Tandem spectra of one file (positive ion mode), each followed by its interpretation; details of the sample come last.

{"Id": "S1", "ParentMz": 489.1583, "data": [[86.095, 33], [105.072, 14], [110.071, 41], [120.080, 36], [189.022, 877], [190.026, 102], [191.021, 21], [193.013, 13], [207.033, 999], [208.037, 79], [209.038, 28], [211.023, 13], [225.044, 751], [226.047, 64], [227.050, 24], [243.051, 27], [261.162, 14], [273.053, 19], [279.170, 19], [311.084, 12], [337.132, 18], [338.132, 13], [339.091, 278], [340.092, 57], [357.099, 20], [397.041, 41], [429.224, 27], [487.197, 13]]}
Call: Reads as siloxane background ion. (p = 0.95). Observed at 4.4 min.

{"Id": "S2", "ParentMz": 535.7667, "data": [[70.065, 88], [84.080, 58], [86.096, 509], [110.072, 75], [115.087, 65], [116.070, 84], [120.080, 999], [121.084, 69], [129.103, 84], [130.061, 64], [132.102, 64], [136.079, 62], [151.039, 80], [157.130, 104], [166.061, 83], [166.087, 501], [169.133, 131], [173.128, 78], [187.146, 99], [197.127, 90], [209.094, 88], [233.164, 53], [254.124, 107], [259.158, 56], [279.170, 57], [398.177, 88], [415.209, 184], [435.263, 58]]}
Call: By mass alone: 166.087 C9H12NO2+, 132.102 C6H14NO2+, 120.080 C8H10N+, 116.070 C5H10NO2+, 115.087 C5H11N2O+, 110.072 C5H8N3+, 86.096 C5H12N+, 84.080 C5H10N+, 70.065 C4H8N+. Observed at 4.0 min.

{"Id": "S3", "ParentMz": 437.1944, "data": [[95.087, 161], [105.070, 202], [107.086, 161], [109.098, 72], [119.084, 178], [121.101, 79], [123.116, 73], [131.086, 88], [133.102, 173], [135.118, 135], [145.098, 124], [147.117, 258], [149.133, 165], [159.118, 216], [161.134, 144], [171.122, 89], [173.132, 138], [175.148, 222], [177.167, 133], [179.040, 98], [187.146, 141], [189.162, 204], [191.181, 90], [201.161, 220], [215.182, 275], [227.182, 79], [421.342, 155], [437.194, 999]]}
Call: Ion formula probably C24H30NaO6+. This scan alone may not settle the call. Observed at 6.1 min.

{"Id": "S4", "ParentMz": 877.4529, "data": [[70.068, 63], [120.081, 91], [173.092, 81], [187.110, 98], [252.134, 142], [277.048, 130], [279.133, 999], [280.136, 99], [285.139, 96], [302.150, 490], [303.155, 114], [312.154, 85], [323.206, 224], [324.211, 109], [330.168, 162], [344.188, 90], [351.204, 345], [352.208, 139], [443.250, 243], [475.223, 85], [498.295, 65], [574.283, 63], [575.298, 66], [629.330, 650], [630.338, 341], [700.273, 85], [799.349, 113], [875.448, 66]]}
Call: By mass alone: 173.092 C7H13N2O3+, 120.081 C8H10N+. Observed at 4.3 min.

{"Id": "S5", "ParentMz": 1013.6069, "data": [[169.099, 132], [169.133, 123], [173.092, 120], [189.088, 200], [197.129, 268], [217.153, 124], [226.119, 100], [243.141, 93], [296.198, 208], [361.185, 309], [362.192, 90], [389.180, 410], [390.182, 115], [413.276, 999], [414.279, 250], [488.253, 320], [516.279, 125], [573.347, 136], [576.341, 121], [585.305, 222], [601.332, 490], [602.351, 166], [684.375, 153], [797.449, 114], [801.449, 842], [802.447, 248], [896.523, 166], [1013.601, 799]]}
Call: By mass alone: 173.092 C7H13N2O3+. Observed at 4.1 min.

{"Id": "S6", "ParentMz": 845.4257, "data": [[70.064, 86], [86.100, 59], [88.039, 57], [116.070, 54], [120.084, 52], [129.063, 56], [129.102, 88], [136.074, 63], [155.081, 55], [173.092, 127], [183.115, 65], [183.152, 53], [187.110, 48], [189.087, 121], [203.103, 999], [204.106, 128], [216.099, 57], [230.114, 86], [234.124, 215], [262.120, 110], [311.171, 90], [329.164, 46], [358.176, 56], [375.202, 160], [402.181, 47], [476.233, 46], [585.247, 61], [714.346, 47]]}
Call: By mass alone: 173.092 C7H13N2O3+, 129.102 C6H13N2O+, 116.070 C5H10NO2+, 88.039 C3H6NO2+. Observed at 4.1 min.

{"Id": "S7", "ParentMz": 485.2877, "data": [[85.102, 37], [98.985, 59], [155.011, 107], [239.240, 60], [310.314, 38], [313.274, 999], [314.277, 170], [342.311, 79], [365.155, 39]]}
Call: A weak lead: LPG 16:0, C22H45O9P, [M+H]+. This scan alone may not settle the call. (p = 0.53). Observed at 7.3 min.
Annotated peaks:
- 313.274 C19H37O3+ loss of C3H9O6P
- 155.011 C3H8O5P+
- 98.985 H4O4P+

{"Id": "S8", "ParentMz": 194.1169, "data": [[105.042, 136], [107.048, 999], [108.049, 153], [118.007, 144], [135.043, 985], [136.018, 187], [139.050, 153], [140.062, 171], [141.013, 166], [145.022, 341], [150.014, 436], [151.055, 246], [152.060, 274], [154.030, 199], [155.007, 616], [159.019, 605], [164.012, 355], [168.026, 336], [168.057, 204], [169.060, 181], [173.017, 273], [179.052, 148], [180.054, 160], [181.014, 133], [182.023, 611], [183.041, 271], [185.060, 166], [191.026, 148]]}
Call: Composition C11H16NO2+; not identified further. This scan alone may not settle the call. Some main peaks are unassigned, so the spectrum may be mixed. Observed at 4.7 min.

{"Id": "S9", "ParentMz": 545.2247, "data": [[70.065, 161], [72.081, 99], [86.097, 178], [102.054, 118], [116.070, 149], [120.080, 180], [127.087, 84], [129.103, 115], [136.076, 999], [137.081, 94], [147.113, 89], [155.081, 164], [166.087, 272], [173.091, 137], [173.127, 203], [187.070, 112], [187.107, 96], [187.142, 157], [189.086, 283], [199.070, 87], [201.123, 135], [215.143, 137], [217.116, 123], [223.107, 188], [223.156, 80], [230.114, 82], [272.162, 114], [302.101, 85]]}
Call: Ion formula probably C26H33N4O9+. This scan alone may not settle the call. (p = 0.74). Observed at 3.6 min.
Annotated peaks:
- 230.114 C9H16N3O4+
- 223.107 C11H15N2O3+
- 215.143 C15H19O+
- 201.123 C9H17N2O3+
- 189.086 C7H13N2O4+
- 187.107 C8H15N2O3+
- 173.127 C8H17N2O2+
- 173.091 C7H13N2O3+
- 166.087 C9H12NO2+
- 155.081 C7H11N2O2+
- 147.113 C6H15N2O2+
- 136.076 C8H10NO+
- 129.103 C6H13N2O+
- 127.087 C6H11N2O+
- 120.080 C8H10N+
- 116.070 C5H10NO2+
- 102.054 C4H8NO2+
- 86.097 C5H12N+
- 72.081 C4H10N+
- 70.065 C4H8N+

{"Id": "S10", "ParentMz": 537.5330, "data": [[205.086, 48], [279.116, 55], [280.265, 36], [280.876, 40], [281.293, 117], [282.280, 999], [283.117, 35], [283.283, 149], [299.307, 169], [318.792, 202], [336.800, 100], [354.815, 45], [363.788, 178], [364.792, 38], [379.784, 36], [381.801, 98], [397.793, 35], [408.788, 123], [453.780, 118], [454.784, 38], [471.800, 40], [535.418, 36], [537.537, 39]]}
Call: [M+H]+ of C34H68N2O2; a weak lead is N-[2-(hexadecanoylamino)ethyl]hexadecanamide, CCCCCCCCCCCCCCCC(=O)NCCNC(=O)CCCCCCCCCCCCCCC or something close to it. Observed at 10.3 min.

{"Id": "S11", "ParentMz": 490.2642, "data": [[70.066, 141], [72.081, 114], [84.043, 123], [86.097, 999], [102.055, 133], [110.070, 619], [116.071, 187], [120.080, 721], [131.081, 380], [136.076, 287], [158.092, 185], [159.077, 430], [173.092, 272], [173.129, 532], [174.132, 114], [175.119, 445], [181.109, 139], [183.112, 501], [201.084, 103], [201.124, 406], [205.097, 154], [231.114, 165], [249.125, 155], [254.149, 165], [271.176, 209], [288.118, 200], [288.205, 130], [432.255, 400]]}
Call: By mass alone: 173.092 C7H13N2O3+, 159.077 C6H11N2O3+, 158.092 C6H12N3O2+, 136.076 C8H10NO+, 131.081 C5H11N2O2+, 120.080 C8H10N+, 116.071 C5H10NO2+, 102.055 C4H8NO2+, 86.097 C5H12N+, 72.081 C4H10N+, 70.066 C4H8N+. Observed at 3.6 min.

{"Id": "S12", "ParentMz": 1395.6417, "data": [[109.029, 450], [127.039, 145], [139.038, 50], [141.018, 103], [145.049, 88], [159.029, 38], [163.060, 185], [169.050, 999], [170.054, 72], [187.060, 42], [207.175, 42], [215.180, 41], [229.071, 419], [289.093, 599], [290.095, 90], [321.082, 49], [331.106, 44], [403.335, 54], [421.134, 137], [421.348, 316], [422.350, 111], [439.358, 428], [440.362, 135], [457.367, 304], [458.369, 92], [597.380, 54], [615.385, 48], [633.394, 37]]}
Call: By mass alone: 141.018 C6H5O4+, 127.039 C6H7O3+, 109.029 C6H5O2+. Observed at 4.9 min.

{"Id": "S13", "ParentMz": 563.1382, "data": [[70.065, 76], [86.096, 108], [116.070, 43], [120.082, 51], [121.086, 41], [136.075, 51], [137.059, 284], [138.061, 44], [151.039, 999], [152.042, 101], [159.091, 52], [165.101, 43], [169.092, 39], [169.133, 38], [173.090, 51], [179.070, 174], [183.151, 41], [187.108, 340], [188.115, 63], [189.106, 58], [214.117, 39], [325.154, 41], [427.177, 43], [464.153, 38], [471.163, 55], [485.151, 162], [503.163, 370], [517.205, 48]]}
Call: By mass alone: 159.091 C10H11N2+, 136.075 C8H10NO+, 86.096 C5H12N+, 70.065 C4H8N+. Observed at 4.1 min.

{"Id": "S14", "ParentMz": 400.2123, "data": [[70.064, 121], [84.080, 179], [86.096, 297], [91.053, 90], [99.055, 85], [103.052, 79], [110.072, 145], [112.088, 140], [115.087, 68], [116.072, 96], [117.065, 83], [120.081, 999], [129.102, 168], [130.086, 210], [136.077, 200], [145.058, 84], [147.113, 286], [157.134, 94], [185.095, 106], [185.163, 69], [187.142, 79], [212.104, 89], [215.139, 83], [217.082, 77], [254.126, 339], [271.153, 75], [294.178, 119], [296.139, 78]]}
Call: Ion formula probably C23H30NO5+. (p = 0.52). Observed at 3.7 min.
Annotated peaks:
- 271.153 C14H23O5+ loss of C9H7N
- 185.095 C13H13O+
- 130.086 C6H12NO2+
- 120.081 C8H10N+
- 86.096 C5H12N+
- 70.064 C4H8N+

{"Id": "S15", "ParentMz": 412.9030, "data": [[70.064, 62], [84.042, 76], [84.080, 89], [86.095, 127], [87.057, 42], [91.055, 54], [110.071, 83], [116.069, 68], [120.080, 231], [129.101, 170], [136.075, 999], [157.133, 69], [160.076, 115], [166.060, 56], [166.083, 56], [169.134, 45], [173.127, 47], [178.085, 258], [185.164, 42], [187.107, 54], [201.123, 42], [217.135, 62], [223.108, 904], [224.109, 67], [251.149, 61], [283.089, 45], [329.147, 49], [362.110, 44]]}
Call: By mass alone: 166.060 C7H8N3O2+, 157.133 C8H17N2O+, 91.055 C7H7+, 84.080 C5H10N+, 70.064 C4H8N+. Observed at 3.5 min.

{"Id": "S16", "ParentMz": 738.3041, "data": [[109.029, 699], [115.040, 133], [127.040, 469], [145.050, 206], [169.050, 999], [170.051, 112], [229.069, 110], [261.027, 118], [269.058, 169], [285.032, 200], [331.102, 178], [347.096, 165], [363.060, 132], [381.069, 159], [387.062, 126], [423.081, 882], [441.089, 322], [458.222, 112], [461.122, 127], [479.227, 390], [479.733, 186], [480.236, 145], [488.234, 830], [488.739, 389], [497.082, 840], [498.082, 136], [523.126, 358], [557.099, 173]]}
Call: By mass alone: 109.029 C6H5O2+. Observed at 5.2 min.

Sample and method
Sample origin: Acinonyx jubatus
MS platform: maXis
Study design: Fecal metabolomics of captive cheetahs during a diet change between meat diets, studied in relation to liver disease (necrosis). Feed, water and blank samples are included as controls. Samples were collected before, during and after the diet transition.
Sample: material: feces; treatment: diet change to new meat diet; method: C18 positive ESI maXis; time: Pre-transition; health: unhealthy
Study: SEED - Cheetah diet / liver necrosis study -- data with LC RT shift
